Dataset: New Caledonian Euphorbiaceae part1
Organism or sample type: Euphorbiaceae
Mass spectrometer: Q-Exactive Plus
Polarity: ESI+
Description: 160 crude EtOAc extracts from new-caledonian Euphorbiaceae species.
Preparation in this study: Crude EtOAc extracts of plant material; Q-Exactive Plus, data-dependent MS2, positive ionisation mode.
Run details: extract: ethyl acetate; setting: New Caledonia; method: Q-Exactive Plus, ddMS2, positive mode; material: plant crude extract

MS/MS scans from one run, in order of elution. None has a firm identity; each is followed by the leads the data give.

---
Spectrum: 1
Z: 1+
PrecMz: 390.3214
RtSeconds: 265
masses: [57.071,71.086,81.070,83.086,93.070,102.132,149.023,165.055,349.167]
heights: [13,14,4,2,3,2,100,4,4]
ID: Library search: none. No confident formula. By mass alone: 149.023 C8H5O3+, 71.086 C5H11+.

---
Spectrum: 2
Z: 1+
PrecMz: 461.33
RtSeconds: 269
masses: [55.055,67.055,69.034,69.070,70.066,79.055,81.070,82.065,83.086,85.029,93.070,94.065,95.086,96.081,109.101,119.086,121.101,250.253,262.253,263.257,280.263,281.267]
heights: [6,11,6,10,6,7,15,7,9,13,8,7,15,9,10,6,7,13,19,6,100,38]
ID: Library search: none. No confident formula. By mass alone: 119.086 C9H11+, 109.101 C8H13+, 96.081 C6H10N+, 95.086 C7H11+, 94.065 C6H8N+, 93.070 C7H9+, 85.029 C4H5O2+, 83.086 C6H11+, 82.065 C5H8N+, 81.070 C6H9+, 79.055 C6H7+, 70.066 C4H8N+, 69.070 C5H9+, 69.034 C4H5O+, 67.055 C5H7+.

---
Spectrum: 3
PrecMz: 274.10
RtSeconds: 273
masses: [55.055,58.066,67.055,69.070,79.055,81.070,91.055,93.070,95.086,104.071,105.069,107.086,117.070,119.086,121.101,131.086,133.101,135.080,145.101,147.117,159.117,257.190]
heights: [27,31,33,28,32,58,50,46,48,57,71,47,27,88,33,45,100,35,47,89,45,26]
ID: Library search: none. No confident formula. By mass alone: 159.117 C12H15+, 147.117 C11H15+, 145.101 C11H13+, 135.080 C9H11O+, 131.086 C10H11+, 119.086 C9H11+, 117.070 C9H9+, 107.086 C8H11+, 104.071 C4H10NO2+, 95.086 C7H11+, 93.070 C7H9+, 91.055 C7H7+, 81.070 C6H9+, 79.055 C6H7+, 69.070 C5H9+, 67.055 C5H7+, 58.066 C3H8N+.
